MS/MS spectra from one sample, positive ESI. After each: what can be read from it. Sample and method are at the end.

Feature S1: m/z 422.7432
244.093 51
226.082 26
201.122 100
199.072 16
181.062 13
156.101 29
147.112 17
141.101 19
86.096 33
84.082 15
Fragments with one fitting formula: 147.112 C6H15N2O2+, 86.096 C5H12N+. Commonly read as 86.096 (leucine or isoleucine immonium), though other structures fit. RT 198 s.

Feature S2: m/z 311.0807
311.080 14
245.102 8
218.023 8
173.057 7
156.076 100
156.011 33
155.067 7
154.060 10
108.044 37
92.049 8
[M+H]+ of C12H14N4O4S, probably Sulfadimethoxine, COc1cc(NS(=O)(=O)c2ccc(N)cc2)nc(OC)n1. Class: Benzene and substituted derivatives. RT 233 s.
Peaks:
  92.049: C6H6N+
  108.044: C6H6NO+
  154.060: C6H8N3O2+ loss of C6H7NO2S
  156.011: C6H6NO2S+ loss of C6H9N3O2
  156.076: C6H10N3O2+ loss of C6H5NO2S
  218.023: C6H8N3O4S+ loss of C6H7N
  245.102: C12H13N4O2+ loss of H2O2S
  311.080: precursor
Chance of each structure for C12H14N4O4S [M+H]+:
  0.79 Sulfadimethoxine, COc1cc(NS(=O)(=O)c2ccc(N)cc2)nc(OC)n1
  0.09 sulphamoprine, COc1cc(OC)nc(NS(=O)(=O)c2ccc(N)cc2)n1
  0.05 Sulfadoxine, COc1ncnc(NS(=O)(=O)c2ccc(N)cc2)c1OC
  0.07 not listed

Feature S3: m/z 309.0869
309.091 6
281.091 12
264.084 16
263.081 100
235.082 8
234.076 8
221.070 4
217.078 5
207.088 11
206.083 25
[M+H]+ of C17H12N2O4, probably Flazin, O=C(O)c1cc2c([nH]c3ccccc32)c(-c2ccc(CO)o2)n1. Class: Harmala alkaloids. RT 243 s.
Peaks:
  206.083: C14H10N2+•
  221.070: C14H9N2O+ loss of C3H4O3
  263.081: C16H11N2O2+ loss of CH2O2
  281.091: C16H13N2O3+ loss of CO
Chance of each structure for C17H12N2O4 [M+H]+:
  0.81 Flazin, O=C(O)c1cc2c([nH]c3ccccc32)c(-c2ccc(CO)o2)n1
  0.19 not listed

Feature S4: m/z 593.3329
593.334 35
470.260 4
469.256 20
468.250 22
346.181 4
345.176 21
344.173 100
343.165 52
Ion C33H45N4O6+, likely [M+H]+ of C33H44N4O6; structure open. Class: Tetrapyrroles and derivatives. RT 248 s.
Peaks:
  343.165: C19H23N2O4+
  344.173: C22H22N3O+
  468.250: C31H34NO3+ loss of C2H11N3O3
  469.256: C28H37O6+ loss of C5H8N4
  593.334: precursor
Chance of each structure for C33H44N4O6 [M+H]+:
  0.16 CCC1=C(C)C(Cc2[nH]c(C=C3N=C(CC4NC(=O)C(C)C4CC)C(C)=C3CCC(=O)O)c(CCC(=O)O)c2C)NC1=O (in silico)
  0.84 not listed

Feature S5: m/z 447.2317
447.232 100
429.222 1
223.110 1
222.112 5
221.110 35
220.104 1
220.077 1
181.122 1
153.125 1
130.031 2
Unassigned. RT 271 s.

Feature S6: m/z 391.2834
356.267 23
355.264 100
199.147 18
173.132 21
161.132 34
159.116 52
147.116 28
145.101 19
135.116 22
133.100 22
Ion C24H39O4+, likely [M+H]+ of C24H38O4; structure open. Class: Steroids and steroid derivatives. RT 286 s.
Peaks:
  133.100: C10H13+
  135.116: C10H15+
  145.101: C11H13+
  147.116: C11H15+
  159.116: C12H15+
  161.132: C12H17+
  173.132: C13H17+
  199.147: C15H19+ loss of C9H20O4
Chance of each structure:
  0.16 CC(CCC(=O)O)C1CCC2C3CC(=O)C4CC(O)CCC4(C)C3CCC12C as [M+H]+
  0.06 3beta,7beta-Dihydroxychol-5-en-24-oic Acid, CC(CCC(=O)O)C1CCC2C3C(O)C=C4CC(O)CCC4(C)C3CCC12C as [M+H]+
  0.04 Muricholic acid, CC(CCC(=O)O)C1CCC2C3C(O)C(O)C4CC(O)CCC4(C)C3CCC12C as [M+H-H2O]+
  0.04 12alpha-hydroxy-3-oxo-5beta-cholan-24-oate, CC(CCC(=O)O)C1CCC2C3CCC4CC(=O)CCC4(C)C3CC(O)C12C as [M+H]+
  0.70 not listed

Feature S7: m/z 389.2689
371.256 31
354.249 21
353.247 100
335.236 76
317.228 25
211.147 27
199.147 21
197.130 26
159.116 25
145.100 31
[M+H-H2O]+ of C24H38O5; best candidate, uncertain: 7-Ketodeoxycholic acid, CC(CCC(=O)O)C1CCC2C3C(=O)CC4CC(O)CCC4(C)C3CC(O)C12C. Class: Steroids and steroid derivatives. RT 292 s.
Peaks:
  145.100: C11H13+
  159.116: C12H15+
  199.147: C15H19+ loss of C9H18O4
  211.147: C16H19+ loss of C8H18O4
  335.236: C24H31O+ loss of 3 H2O
  353.247: C24H33O2+ loss of 2 H2O
  371.256: C24H35O3+ loss of H2O
Chance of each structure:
  0.68 7-Ketodeoxycholic acid, CC(CCC(=O)O)C1CCC2C3C(=O)CC4CC(O)CCC4(C)C3CC(O)C12C as [M+H-H2O]+
  0.04 CC(CCC(=O)O)C1CCC2C3=CCC4CC(O)CCC4(C)C3=CC(O)C21C as [M+H]+
  0.28 not listed

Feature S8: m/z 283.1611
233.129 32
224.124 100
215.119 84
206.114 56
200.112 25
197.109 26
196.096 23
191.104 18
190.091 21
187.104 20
No confident match or formula. RT 296 s.

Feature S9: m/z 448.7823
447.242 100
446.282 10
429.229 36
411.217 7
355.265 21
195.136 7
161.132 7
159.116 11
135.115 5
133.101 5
Fragments with one fitting formula: 161.132 C12H17+, 159.116 C12H15+, 133.101 C10H13+. RT 296 s.

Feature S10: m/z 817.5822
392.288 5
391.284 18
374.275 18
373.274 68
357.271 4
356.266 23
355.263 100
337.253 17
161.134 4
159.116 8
Composition C48H81O10+; not identified further. A better scan would help confirm this. RT 297 s.

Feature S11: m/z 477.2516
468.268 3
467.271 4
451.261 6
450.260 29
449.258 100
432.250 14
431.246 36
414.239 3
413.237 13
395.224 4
Mass differences fit CH2O2 to 431.246. Formula candidates: C24H37N4O4S+ (62% of fragment height). RT 322 s.

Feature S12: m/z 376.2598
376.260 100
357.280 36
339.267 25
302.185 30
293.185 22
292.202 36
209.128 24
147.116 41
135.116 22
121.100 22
[M+H]+ of C21H33N3O3; best candidate, uncertain: CC(C)(C)C(=O)Nc1cc(NC(=O)C(C)(C)C)cc(NC(=O)C(C)(C)C)c1. Class: Benzene and substituted derivatives. A better scan would help confirm this. RT 336 s.
Peaks:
  121.100: C9H13+
  135.116: C10H15+
  147.116: C11H15+
  209.128: C11H17N2O2+ loss of C10H17NO
  293.185: C16H25N2O3+ loss of C5H9N
  302.185: C17H24N3O2+ loss of C4H10O
  376.260: precursor
Chance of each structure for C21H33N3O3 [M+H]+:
  0.65 CC(C)(C)C(=O)Nc1cc(NC(=O)C(C)(C)C)cc(NC(=O)C(C)(C)C)c1
  0.35 not listed

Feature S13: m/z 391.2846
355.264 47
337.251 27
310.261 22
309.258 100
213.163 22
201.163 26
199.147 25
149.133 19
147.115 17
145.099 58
Composition C24H39O4+; not identified further. A better scan would help confirm this. RT 339 s.

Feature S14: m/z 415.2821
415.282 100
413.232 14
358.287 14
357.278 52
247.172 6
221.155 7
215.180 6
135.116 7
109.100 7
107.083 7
Likely Deoxycholic acid, CC(CCC(=O)O)C1CCC2C3CCC4CC(O)CCC4(C)C3CC(O)C12C or a close isomer (C24H40O4, [M+Na]+). Class: Steroids and steroid derivatives. A better scan would help confirm this. RT 360 s.
Peaks:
  109.100: C8H13+
  135.116: C10H15+
  357.278: C24H37O2+ loss of H3NaO2
  358.287: C24H38O2+•
  415.282: precursor
Chance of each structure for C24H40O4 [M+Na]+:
  0.41 Deoxycholic acid, CC(CCC(=O)O)C1CCC2C3CCC4CC(O)CCC4(C)C3CC(O)C12C
  0.05 CC(CCC(=O)O)C1CCC2C3CCC4CC(O)CCC4(C)C3C(O)CC12C
  0.05 ChenoDeoxyCholic acid, CC(CCC(=O)O)C1CCC2C3C(O)CC4CC(O)CCC4(C)C3CCC12C
  0.03 CC(CCC(=O)O)C1CC(O)C2C3CCC4CC(O)CCC4(C)C3CCC12C
  0.03 Avideoxycholic acid, CC(CCC(=O)O)C1C(O)CC2C3CCC4CC(O)CCC4(C)C3CCC21C
  0.43 not listed

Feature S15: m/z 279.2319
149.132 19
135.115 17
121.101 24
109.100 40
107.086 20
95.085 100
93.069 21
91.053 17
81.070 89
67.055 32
Likely the lipid FA 18:3 (C18H30O2, [M+H]+). RT 393 s.
Peaks:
  67.055: C5H7+
  81.070: C6H9+ loss of C12H22O2
  93.069: C7H9+ loss of C11H22O2
  95.085: C7H11+ loss of C11H20O2
  107.086: C8H11+ loss of C10H20O2
  109.100: C8H13+ loss of C10H18O2
  121.101: C9H13+ loss of C9H18O2
  135.115: C10H15+ loss of C8H16O2
  149.132: C11H17+ loss of C7H14O2

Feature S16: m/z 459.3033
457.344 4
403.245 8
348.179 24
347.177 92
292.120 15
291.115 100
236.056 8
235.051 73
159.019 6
Ion C28H44O3P+, likely [M+H]+ of C28H43O3P; structure open. Class: Benzene and substituted derivatives. RT 562 s.
Peaks:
  159.019: C6H8O3P+
  235.051: C12H12O3P+
  347.177: C20H28O3P+ loss of C8H16
Chance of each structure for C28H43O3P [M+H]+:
  0.49 bis(2,4-ditert-butylphenyl) hydrogen phosphite, CC(C)(C)c1ccc(OP(O)Oc2ccc(C(C)(C)C)cc2C(C)(C)C)c(C(C)(C)C)c1
  0.03 bis(3,5-ditert-butylphenyl) hydrogen phosphite, CC(C)(C)c1cc(OP(O)Oc2cc(C(C)(C)C)cc(C(C)(C)C)c2)cc(C(C)(C)C)c1
  0.03 bis(3,4-ditert-butylphenyl) hydrogen phosphite, CC(C)(C)c1ccc(OP(O)Oc2ccc(C(C)(C)C)c(C(C)(C)C)c2)cc1C(C)(C)C
  0.45 not listed

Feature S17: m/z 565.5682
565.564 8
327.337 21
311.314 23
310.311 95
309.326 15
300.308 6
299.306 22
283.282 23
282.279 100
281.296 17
Tentative composition C36H73N2O2+. The call may need more than this one scan. RT 577 s.

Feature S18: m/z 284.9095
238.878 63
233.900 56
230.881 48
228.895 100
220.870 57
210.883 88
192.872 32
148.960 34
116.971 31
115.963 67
Likely inorganic or metal-containing ion. RT 623 s.

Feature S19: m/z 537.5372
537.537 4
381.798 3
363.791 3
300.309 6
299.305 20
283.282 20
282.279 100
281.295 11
Composition C34H69N2O2+; not identified further. A better scan would help confirm this. RT 684 s.

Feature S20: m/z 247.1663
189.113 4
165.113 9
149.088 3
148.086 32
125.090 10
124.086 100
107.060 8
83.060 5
Tentative composition C12H19N6+. RT 728 s.
Peaks:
  83.060: C4H7N2+ loss of C8H12N4
  107.060: C6H7N2+ loss of C6H12N4
  124.086: C6H10N3+ loss of C6H9N3
  148.086: C8H10N3+ loss of C4H9N3
  165.113: C8H13N4+ loss of C4H6N2

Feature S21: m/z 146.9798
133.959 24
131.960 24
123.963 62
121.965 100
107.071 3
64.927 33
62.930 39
Likely inorganic or metal-containing ion. RT 728 s.

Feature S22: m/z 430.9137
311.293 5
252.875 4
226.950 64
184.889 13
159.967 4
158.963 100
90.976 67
Likely salt cluster ion: C6H6O12Na7+. RT 728 s.

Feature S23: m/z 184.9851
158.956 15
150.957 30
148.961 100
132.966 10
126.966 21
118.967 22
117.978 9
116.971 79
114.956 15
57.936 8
Likely inorganic or metal-containing ion. RT 733 s.

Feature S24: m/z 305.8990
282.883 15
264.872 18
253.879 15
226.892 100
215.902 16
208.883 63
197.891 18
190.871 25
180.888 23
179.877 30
Likely inorganic or metal-containing ion. RT 737 s.

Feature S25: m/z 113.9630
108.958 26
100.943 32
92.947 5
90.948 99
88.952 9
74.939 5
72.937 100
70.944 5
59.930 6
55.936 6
Likely inorganic or metal-containing ion. RT 738 s.

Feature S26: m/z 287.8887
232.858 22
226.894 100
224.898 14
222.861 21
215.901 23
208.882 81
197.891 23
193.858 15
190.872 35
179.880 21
Likely inorganic or metal-containing ion. RT 740 s.

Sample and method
Source: Mus musculus
Mass spectrometer: maXis
Study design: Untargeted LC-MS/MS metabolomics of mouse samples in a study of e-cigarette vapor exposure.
Sample metadata: extract: methanol; method: C18 reversed-phase UHPLC, positive mode, maXis Impact
Project: SEED - - E-cig
Keywords: E-cig vapor, mouse, untargeted, metabolome
Repository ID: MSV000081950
